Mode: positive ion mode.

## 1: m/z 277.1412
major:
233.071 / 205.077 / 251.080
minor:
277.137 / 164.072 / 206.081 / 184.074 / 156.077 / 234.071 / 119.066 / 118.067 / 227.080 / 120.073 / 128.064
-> The ion is C14H22NaO4+. This ion alone may not settle the call. Some main peaks are unassigned, so the spectrum may be mixed. It comes off at 429 s.

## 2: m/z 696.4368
major:
133.087 [C6H13O3+] / 177.113 [C8H17O4+]
moderate:
191.128 [C9H19O4+] / 229.151 / 147.104 / 245.115 / 221.137 / 235.150 [C18H19+] / 173.115 / 211.143 / 205.144 [C10H21O4+] / 129.089 / 243.121 / 583.334 [C27H51O13+]
-> Ion formula probably C30H66NO16+. This scan alone may not settle the call. Confidence 0.73. It comes off at 441 s.

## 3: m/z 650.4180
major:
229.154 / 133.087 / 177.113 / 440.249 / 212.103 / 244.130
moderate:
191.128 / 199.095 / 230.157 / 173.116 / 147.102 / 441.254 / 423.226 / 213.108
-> Small ions: 147.102 C7H15O3+, 133.087 C6H13O3+. Often a marker: 133.087 (polyethylene glycol unit); isomers are possible. No formula scored well. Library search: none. It comes off at 422 s.

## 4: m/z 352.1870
major:
193.097 [C10H13N2O2+] / 179.117
moderate:
235.110 [C15H13N3+•] / 207.112 [C11H15N2O2+] / 175.087 [C10H11N2O+] / 140.034 [C6H6NO3+] / 161.103 / 194.101 / 189.101 / 190.161 / 147.063 / 139.051 [C6H7N2O2+]
minor:
309.143 / 147.090
-> Ion formula probably C17H26N3O5+. Confidence 0.70. It comes off at 446 s.
Candidates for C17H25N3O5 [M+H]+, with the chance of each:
  CCc1nc(CCC(=O)O)cnc1CCC(=O)NC(C(=O)O)C(C)C (in silico), p=11%
  not listed, p=89%

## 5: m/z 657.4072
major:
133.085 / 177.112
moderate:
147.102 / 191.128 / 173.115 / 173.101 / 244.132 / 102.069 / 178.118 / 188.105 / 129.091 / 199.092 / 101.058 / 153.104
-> Small ions: 147.102 C7H15O3+. No formula scored well. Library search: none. It comes off at 423 s.

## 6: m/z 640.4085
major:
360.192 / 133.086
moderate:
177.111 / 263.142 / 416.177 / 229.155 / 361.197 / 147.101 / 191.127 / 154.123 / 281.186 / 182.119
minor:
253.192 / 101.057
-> Small ions: 154.123 C9H16NO+. No formula scored well. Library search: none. It comes off at 435 s.

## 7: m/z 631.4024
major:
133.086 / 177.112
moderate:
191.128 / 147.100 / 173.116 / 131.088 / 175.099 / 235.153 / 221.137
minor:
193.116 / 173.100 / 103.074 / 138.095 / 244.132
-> Small ions: 133.086 C6H13O3+. Often a marker: 133.086 (polyethylene glycol unit); isomers are possible. No formula scored well. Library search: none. It comes off at 415 s.

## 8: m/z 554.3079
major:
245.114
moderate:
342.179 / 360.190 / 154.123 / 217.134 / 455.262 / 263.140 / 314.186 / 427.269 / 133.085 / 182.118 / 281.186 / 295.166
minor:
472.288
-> Small ions: 154.123 C9H16NO+. No formula scored well. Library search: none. It comes off at 449 s.

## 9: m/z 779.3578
major:
779.357 [C37H52N6NaO11+ (precursor)]
moderate:
680.290 [C32H43N5NaO10+] / 244.129 [C10H18N3O4+] / 681.288 / 341.207 / 200.129 [C10H18NO3+]
minor:
229.153 [C9H22N2NaO3+] / 440.248 / 133.086 / 313.210 / 212.105 [C12H15NNaO+] / 197.131 / 245.130 / 662.278 [C32H41N5NaO9+]
-> Ion formula probably C37H52N6NaO11+. This ion alone may not settle the call. Confidence 0.76. It comes off at 411 s.

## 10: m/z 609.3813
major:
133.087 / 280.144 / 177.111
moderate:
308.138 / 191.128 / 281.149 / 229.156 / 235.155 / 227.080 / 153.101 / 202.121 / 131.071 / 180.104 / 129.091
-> Small ions: 133.087 C6H13O3+, 131.071 C6H11O3+, 129.091 C7H13O2+. Often a marker: 133.087 (polyethylene glycol unit); isomers are possible. No formula scored well. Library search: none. It comes off at 417 s.

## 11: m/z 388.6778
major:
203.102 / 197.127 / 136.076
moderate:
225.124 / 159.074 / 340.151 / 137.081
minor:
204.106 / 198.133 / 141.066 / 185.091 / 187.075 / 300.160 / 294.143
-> Small ions: 141.066 C6H9N2O2+, 136.076 C8H10NO+. Often a marker: 136.076 (tyrosine immonium); isomers are possible. No formula scored well. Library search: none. It comes off at 431 s.

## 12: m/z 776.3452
major:
203.103 [C8H15N2O4+] / 411.187
moderate:
383.193 / 159.077 [C6H11N2O3+] / 340.150 [C15H22N3O6+] / 136.077 [C8H10NO+] / 412.190 / 197.128 [C10H17N2O2+] / 366.166 / 225.124 [C11H17N2O3+] / 320.160 [C16H22N3O4+]
minor:
204.107 / 574.248 / 133.085 [C6H13O3+]
-> C35H50N7O13+; most likely C35H49N7O13 as [M+H]+. No structure assigned. Class: Polypeptides. Confidence 0.88. It comes off at 429 s.

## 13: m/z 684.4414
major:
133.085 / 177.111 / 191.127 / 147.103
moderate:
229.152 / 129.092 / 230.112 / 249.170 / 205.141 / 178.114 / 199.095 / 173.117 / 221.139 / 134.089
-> No formula scored well. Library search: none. It comes off at 430 s.

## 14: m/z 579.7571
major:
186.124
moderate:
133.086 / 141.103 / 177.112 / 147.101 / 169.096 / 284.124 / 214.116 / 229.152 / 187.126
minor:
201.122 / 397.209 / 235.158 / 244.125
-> Small ions: 141.103 C7H13N2O+, 133.086 C6H13O3+. Often a marker: 133.086 (polyethylene glycol unit); isomers are possible. No formula scored well. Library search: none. It comes off at 413 s.

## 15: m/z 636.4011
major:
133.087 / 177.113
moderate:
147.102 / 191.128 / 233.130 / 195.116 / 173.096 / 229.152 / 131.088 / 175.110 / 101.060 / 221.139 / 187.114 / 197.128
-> Small ions: 147.102 C7H15O3+, 133.087 C6H13O3+, 101.060 C5H9O2+. Often a marker: 133.087 (polyethylene glycol unit); isomers are possible. No formula scored well. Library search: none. It comes off at 415 s.

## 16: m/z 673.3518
major:
673.352 [C31H50N6NaO9+ (precursor)]
moderate:
545.293 / 628.329
minor:
462.230 / 656.325 [C31H47N5NaO9+] / 546.300 / 402.233 [C15H33N5NaO6+] / 133.086 / 177.111 / 629.339 [C30H48N5NaO8+•] / 473.274 / 229.155 [C11H21N2O3+] / 560.235 [C24H35N5NaO9+] / 266.112 [C10H17N3NaO4+]
-> C31H50N6NaO9+; most likely C31H50N6O9 as [M+Na]+. No structure assigned. Confidence 0.74. It comes off at 416 s.

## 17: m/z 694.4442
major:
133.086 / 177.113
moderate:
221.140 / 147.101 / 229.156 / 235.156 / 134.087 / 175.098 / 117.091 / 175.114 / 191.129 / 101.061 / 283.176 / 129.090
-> Small ions: 133.086 C6H13O3+, 117.091 C6H13O2+. Often a marker: 133.086 (polyethylene glycol unit); isomers are possible. No formula scored well. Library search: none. It comes off at 421 s.

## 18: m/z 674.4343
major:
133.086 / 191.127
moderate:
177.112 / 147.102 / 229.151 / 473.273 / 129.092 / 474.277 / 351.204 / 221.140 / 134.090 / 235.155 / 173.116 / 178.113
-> Small ions: 147.102 C7H15O3+, 133.086 C6H13O3+, 129.092 C7H13O2+. Often a marker: 133.086 (polyethylene glycol unit); isomers are possible. No formula scored well. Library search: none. It comes off at 440 s.

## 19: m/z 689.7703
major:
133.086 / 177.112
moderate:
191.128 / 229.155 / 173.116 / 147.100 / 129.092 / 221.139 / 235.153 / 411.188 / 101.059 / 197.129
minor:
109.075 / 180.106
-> No formula scored well. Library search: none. It comes off at 412 s.

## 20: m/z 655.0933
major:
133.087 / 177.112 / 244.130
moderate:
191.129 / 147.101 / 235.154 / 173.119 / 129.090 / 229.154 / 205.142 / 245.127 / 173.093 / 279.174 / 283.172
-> Small ions: 133.087 C6H13O3+. Often a marker: 133.087 (polyethylene glycol unit); isomers are possible. No formula scored well. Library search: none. It comes off at 431 s.

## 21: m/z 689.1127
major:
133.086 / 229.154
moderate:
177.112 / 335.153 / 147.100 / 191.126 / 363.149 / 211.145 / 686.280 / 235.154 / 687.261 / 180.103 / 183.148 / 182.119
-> Small ions: 133.086 C6H13O3+. Often a marker: 133.086 (polyethylene glycol unit); isomers are possible. No formula scored well. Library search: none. It comes off at 439 s.

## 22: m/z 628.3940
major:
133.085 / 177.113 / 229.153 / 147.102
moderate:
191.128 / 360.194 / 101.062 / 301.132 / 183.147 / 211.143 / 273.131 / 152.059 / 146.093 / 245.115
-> No formula scored well. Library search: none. It comes off at 425 s.

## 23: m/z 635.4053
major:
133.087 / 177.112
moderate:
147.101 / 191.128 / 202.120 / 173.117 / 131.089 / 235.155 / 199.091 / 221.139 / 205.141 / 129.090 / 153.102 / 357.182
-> Small ions: 133.087 C6H13O3+. Often a marker: 133.087 (polyethylene glycol unit); isomers are possible. No formula scored well. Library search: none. It comes off at 423 s.

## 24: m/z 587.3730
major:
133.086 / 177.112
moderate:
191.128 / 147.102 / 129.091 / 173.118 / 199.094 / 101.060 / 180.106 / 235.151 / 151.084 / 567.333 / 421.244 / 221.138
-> Small ions: 147.102 C7H15O3+, 133.086 C6H13O3+, 129.091 C7H13O2+, 101.060 C5H9O2+. Often a marker: 133.086 (polyethylene glycol unit); isomers are possible. No formula scored well. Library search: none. It comes off at 416 s.

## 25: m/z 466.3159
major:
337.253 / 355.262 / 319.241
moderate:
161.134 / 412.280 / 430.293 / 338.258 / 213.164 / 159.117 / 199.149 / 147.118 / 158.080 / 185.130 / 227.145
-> The ion is C26H44NO6+. This scan alone may not settle the call. It comes off at 426 s.

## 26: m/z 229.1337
major:
214.109 [C13H14N2O+•] / 229.135 [C14H17N2O+ (precursor)]
moderate:
159.092 [C10H11N2+] / 215.111 / 213.105
minor:
137.072 [C7H9N2O+] / 130.066 [C9H8N+] / 138.080 / 136.064 / 124.085 / 183.091 [C12H11N2+] / 171.091 / 120.080 [C8H10N+] / 131.071
-> C14H17N2O+; most likely C14H16N2O as [M+H]+. No structure assigned. This spectrum alone may not be enough to confirm it. Confidence 0.70. It comes off at 409 s.
Candidates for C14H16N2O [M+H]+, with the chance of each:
  Aureusimine B, CC(C)c1ncc(Cc2ccccc2)[nH]c1=O, p=50%
  not listed, p=50%

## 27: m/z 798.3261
major:
798.327 / 459.185
moderate:
460.188 / 574.209
minor:
711.292 / 372.158 / 441.177 / 133.086 [C6H13O3+] / 229.154 [C11H21N2O3+] / 557.198 / 177.111 [C7H14N4Na+] / 191.129 [C10H15N4+] / 244.128 / 397.183
-> C35H49N7NaO13+; most likely C35H49N7O13 as [M+Na]+. No structure assigned. Class: Polypeptides. This ion alone may not settle the call. Confidence 0.89. It comes off at 431 s.

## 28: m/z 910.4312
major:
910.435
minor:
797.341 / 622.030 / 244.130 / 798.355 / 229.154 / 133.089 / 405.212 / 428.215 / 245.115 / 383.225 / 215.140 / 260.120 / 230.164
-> No formula scored well. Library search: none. It comes off at 411 s.

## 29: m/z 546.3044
major:
119.086 [C9H11+] / 135.080 [C9H11O+]
moderate:
211.105 / 129.054 [C6H9O3+] / 132.102
minor:
116.072 / 454.191 / 229.149 / 245.113 / 191.129 [C9H19O4+] / 437.195 / 281.135 / 244.129 / 107.085 [C8H11+]
-> Ion formula probably C30H44NO8+. This scan alone may not settle the call. Confidence 0.73. It comes off at 454 s.

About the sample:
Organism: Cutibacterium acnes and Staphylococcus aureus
MS platform: maXis
Strain: KPA171202 and JE2
Extract: methanol-water (4:1)
Treatment: coculture
Material: culture XAD16 extract
Medium: BHI with XAD16
Method: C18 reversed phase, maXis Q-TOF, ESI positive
Setting: anaerobic
Dataset: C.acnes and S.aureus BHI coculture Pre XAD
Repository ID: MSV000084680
